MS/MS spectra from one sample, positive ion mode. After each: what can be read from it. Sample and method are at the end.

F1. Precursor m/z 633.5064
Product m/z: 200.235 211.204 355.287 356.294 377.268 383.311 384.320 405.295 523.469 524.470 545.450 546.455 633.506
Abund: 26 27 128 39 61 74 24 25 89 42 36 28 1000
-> Tentative composition C37H70NaO6+. This scan alone may not settle the call. RT = 10.6 min

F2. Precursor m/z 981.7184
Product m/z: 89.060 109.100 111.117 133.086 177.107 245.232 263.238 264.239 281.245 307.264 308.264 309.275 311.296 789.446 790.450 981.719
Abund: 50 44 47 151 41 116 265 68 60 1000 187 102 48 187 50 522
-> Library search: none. Formula: undetermined. By mass alone: 89.060 C4H9O2+. RT = 10.8 min

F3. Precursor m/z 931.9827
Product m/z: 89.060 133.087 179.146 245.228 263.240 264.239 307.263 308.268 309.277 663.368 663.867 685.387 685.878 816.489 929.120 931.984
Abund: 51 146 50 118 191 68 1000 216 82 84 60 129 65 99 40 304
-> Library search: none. Formula: undetermined. By mass alone: 89.060 C4H9O2+. RT = 11.0 min

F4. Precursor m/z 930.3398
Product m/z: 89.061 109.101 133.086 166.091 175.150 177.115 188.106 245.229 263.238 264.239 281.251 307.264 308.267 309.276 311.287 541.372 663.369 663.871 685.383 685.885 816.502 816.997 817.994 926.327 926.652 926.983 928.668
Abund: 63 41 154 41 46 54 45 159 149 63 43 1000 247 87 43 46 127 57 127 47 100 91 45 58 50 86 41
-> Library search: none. Formula: undetermined. By mass alone: 89.061 C4H9O2+. RT = 11.1 min

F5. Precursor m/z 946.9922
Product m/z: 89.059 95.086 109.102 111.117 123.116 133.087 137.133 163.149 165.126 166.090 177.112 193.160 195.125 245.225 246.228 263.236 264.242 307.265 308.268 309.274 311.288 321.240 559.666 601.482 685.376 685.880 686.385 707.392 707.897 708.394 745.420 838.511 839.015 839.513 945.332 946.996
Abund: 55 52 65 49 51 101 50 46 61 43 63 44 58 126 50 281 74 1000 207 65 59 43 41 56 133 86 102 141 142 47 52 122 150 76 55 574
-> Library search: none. Formula: undetermined. By mass alone: 109.102 C8H13+, 95.086 C7H11+, 89.059 C4H9O2+. RT = 11.2 min

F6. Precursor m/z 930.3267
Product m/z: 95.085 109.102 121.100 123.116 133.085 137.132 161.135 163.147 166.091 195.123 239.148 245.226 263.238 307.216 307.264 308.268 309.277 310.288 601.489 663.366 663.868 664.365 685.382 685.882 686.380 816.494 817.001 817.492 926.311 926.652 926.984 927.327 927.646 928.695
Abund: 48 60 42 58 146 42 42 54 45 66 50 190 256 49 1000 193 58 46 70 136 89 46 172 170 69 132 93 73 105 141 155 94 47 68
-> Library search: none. Formula: undetermined. By mass alone: 163.147 C12H19+, 123.116 C9H15+, 109.102 C8H13+. RT = 11.3 min

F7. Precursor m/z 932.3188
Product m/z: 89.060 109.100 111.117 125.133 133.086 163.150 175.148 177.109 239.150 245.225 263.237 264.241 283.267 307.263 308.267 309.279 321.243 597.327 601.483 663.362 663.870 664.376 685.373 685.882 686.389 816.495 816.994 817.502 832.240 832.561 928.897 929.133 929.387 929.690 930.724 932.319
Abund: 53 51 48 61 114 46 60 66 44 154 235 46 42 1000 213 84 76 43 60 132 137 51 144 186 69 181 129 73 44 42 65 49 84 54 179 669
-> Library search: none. Formula: undetermined. By mass alone: 125.133 C9H17+, 109.100 C8H13+, 89.060 C4H9O2+. RT = 11.6 min

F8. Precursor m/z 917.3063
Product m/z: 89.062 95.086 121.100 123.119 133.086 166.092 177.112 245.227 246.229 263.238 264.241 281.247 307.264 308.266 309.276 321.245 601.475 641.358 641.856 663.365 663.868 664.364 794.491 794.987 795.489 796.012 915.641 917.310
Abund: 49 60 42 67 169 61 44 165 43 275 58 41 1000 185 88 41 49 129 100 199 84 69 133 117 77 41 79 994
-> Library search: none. Formula: undetermined. By mass alone: 95.086 C7H11+. RT = 11.7 min

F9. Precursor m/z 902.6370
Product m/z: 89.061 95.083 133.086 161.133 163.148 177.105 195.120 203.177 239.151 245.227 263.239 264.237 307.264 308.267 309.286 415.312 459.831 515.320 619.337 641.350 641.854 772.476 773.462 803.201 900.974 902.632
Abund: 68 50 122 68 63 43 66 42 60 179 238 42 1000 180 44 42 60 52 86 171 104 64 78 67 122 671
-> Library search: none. Formula: undetermined. By mass alone: 163.148 C12H19+, 161.133 C12H17+. RT = 12.0 min

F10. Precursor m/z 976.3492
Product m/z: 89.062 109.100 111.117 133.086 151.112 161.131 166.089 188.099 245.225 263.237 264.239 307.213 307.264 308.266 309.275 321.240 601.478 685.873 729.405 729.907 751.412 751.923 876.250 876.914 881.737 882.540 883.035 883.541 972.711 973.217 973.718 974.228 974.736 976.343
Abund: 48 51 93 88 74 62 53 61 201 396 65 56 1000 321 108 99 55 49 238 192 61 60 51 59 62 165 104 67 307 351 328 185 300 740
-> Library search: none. Formula: undetermined. By mass alone: 151.112 C10H15O+, 111.117 C8H15+. RT = 13.0 min

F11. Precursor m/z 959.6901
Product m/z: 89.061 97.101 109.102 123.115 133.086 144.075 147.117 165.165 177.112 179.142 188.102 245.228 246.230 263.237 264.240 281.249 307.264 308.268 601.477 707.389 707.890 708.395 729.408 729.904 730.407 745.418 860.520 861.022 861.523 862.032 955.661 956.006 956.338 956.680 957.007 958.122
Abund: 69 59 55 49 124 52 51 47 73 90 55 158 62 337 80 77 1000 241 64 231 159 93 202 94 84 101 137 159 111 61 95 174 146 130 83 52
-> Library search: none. Formula: undetermined. By mass alone: 147.117 C11H15+, 97.101 C7H13+. RT = 13.1 min

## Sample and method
Acquired on: maXis
Study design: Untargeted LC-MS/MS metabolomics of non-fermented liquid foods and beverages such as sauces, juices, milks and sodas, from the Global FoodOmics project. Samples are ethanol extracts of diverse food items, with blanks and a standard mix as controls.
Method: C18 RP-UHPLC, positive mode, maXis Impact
Run type: blank
Data set: GFOP - Food - Plate8 normalLQ
